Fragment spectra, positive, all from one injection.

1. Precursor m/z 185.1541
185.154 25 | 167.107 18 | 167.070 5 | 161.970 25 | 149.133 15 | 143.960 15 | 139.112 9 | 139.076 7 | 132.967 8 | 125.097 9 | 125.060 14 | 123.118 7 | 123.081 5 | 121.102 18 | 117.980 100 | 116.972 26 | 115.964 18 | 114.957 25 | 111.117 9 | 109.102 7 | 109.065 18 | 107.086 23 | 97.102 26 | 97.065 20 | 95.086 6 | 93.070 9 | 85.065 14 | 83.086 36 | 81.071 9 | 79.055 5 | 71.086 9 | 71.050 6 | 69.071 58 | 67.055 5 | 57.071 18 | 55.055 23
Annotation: C11H21O2+; most likely C11H20O2 as [M+H]+. No structure assigned. Retention 17.3 min.

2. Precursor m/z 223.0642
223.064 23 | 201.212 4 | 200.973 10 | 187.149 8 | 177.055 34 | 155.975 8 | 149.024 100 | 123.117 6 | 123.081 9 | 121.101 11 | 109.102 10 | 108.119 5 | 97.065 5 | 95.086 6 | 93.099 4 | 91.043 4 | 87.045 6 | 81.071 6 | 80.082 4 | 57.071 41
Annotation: Fragments with one fitting formula: 95.086 C7H11+, 87.045 C4H7O2+, 81.071 C6H9+, 57.071 C4H9+. Retention 17.6 min.

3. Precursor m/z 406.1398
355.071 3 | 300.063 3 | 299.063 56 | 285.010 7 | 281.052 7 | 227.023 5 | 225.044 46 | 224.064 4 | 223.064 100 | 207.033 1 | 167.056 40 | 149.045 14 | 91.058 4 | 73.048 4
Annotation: Reads as siloxane background ion. (p = 0.95). Retention 17.7 min.

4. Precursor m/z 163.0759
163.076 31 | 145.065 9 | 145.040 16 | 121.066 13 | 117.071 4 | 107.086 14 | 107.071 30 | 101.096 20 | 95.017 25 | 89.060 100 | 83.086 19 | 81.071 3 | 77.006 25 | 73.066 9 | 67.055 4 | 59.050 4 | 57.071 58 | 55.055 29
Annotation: Ion formula C10H11O2+; adduct and structure open. Retention 17.4 min.

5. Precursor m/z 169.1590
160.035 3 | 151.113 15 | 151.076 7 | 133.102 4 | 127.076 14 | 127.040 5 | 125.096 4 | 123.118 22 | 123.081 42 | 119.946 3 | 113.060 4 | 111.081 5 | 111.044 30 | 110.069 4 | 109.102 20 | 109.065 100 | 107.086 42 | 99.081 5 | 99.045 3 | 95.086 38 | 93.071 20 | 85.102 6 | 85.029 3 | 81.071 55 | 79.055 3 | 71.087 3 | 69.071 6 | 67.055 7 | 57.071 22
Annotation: C11H21O+; most likely C11H20O as [M+H]+. No structure assigned. Retention 17.6 min.

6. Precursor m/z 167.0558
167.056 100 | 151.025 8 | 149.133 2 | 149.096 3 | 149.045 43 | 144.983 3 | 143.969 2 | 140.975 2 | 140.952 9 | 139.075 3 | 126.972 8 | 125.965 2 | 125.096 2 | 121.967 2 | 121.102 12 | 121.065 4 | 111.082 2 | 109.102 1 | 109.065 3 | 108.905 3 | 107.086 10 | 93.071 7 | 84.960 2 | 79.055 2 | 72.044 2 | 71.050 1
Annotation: Best ion formula, uncertain: C5H11O6+. This scan alone may not settle the call. (p = 0.74). Retention 17.7 min.
Peaks:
- 149.045: C5H9O5+ (loss of H2O)
- 151.025: C4H7O6+ (loss of CH4)
- 167.056: C5H11O6+ precursor

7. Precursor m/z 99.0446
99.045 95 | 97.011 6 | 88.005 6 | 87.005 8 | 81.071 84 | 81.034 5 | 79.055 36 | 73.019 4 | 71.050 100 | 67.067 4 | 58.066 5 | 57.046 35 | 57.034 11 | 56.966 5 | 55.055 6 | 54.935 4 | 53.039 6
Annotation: Best ion formula, uncertain: C5H7O2+. Retention 17.2 min.

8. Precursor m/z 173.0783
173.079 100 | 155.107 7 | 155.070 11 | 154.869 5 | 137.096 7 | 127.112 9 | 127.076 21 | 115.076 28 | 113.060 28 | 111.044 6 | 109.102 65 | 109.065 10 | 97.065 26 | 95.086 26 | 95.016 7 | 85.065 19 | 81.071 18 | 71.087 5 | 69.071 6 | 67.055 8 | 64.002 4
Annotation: Fragments with one fitting formula: 71.087 C5H11+. Retention 17.6 min.

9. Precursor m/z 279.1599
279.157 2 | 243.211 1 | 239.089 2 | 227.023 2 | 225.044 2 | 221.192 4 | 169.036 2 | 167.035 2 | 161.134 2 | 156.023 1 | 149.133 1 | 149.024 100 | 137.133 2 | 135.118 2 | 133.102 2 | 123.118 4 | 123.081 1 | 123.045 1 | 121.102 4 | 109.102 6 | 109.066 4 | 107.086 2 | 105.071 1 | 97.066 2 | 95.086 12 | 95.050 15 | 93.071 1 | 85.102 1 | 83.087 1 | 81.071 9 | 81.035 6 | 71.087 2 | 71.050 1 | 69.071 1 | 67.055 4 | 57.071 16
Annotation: C16H23O4+; most likely C16H22O4 as [M+H]+. No structure assigned. Class: Benzene and substituted derivatives. (p = 1.00). Retention 17.3 min.
Peaks:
- 57.071: C4H9+
- 67.055: C5H7+
- 81.035: C5H5O+
- 81.071: C6H9+
- 95.050: C6H7O+
- 95.086: C7H11+
- 109.102: C8H13+
- 121.102: C9H13+
- 123.118: C9H15+
- 149.024: C8H5O3+
Structure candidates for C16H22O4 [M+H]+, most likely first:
- Dibutyl phthalate, CCCCOC(=O)c1ccccc1C(=O)OCCCC 16%
- MEHP, CCCCC(CC)COC(=O)c1ccccc1C(=O)O 8%
- Diisobutyl phthalate, CC(C)COC(=O)c1ccccc1C(=O)OCC(C)C 7%
- Octyl hydrogen phthalate, CCCCCCCCOC(=O)c1ccccc1C(=O)O 6%
- bis(2-methylpropyl) benzene-1,4-dicarboxylate, CC(C)COC(=O)c1ccc(C(=O)OCC(C)C)cc1 3%
- none of these 60%

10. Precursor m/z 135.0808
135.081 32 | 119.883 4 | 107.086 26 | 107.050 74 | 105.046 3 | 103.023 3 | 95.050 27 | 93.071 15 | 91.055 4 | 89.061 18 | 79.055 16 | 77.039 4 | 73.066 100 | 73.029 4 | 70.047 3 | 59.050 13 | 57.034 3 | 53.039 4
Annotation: Ion formula C9H11O+; adduct and structure open. (p = 1.00). Retention 17.2 min.
Peaks:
- 59.050: C3H7O+ (loss of C6H4)
- 77.039: C6H5+ (loss of C3H6O)
- 79.055: C6H7+ (loss of C3H4O)
- 91.055: C7H7+ (loss of C2H4O)
- 93.071: C7H9+ (loss of C2H2O)
- 95.050: C6H7O+ (loss of C3H4)
- 107.050: C7H7O+ (loss of C2H4)
- 107.086: C8H11+ (loss of CO)
- 135.081: C9H11O+ precursor

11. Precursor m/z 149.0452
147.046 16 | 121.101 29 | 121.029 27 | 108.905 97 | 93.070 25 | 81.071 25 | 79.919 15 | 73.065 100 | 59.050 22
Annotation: Fragments with one fitting formula: 73.065 C4H9O+, 59.050 C3H7O+. Retention 17.7 min.

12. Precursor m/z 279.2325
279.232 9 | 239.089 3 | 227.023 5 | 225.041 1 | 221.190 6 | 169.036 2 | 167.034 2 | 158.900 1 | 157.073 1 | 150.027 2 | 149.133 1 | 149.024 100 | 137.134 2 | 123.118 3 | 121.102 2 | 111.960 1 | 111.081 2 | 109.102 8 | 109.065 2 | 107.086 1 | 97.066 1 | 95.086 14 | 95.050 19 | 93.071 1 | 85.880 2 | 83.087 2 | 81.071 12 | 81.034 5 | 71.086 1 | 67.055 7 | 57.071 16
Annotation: Ion formula C18H31O2+; adduct and structure open. Some main peaks are unassigned, so the spectrum may be mixed. Retention 17.4 min.

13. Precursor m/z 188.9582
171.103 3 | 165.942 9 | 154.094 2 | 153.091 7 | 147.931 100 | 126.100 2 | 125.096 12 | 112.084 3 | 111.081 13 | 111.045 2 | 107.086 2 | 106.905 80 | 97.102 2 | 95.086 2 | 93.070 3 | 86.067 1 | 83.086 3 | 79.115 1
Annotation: Reads as inorganic or metal-containing ion. (p = 0.80). Retention 17.2 min.

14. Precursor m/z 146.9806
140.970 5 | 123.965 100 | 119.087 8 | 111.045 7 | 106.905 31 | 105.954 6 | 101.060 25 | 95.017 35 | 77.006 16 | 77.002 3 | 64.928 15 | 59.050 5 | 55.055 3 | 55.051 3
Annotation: Reads as inorganic or metal-containing ion. This scan alone may not settle the call. (p = 0.78). Retention 17.5 min.

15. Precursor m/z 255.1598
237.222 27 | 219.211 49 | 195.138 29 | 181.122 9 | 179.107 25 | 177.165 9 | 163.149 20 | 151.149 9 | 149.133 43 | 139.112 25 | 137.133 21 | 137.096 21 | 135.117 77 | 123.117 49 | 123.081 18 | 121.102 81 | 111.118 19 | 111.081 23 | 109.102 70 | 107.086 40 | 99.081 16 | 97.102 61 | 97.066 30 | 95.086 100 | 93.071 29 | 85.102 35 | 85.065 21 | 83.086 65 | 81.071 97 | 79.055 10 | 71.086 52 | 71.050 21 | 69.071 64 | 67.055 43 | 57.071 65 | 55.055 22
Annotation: C14H23O4+; most likely C14H22O4 as [M+H]+. No structure assigned. (p = 0.77). Retention 17.4 min.
Peaks:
- 55.055: C4H7+
- 57.071: C4H9+
- 67.055: C5H7+
- 69.071: C5H9+
- 71.050: C4H7O+
- 71.086: C5H11+
- 79.055: C6H7+
- 81.071: C6H9+
- 83.086: C6H11+
- 85.065: C5H9O+
- 85.102: C6H13+
- 93.071: C7H9+
- 95.086: C7H11+
- 97.066: C6H9O+
- 97.102: C7H13+
- 99.081: C6H11O+
- 107.086: C8H11+
- 109.102: C8H13+
- 111.081: C7H11O+
- 111.118: C8H15+
- 121.102: C9H13+
- 123.117: C9H15+
- 135.117: C10H15+
- 137.096: C9H13O+
- 137.133: C10H17+
- 139.112: C9H15O+
- 149.133: C11H17+
- 151.149: C11H19+
- 163.149: C12H19+ (loss of C2H4O4)
- 177.165: C13H21+ (loss of CH2O4)
- 179.107: C11H15O2+ (loss of C3H8O2)
- 181.122: C11H17O2+ (loss of C3H6O2)
- 195.138: C12H19O2+ (loss of C2H4O2)

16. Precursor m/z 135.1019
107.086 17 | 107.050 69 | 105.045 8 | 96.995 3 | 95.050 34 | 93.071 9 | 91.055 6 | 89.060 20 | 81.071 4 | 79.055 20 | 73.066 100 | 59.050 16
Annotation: Likely 2-(2-Ethoxyethoxy)ethanol, CCOCCOCCO (C6H14O3, [M+H]+). Retention 17.5 min.

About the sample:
Source given for the study: C57BL/6
Mass spectrometer: Q-Exactive
Study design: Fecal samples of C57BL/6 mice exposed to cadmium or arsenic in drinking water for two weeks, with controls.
Sample metadata: method: nanoLC Q-Exactive positive DDA
Project: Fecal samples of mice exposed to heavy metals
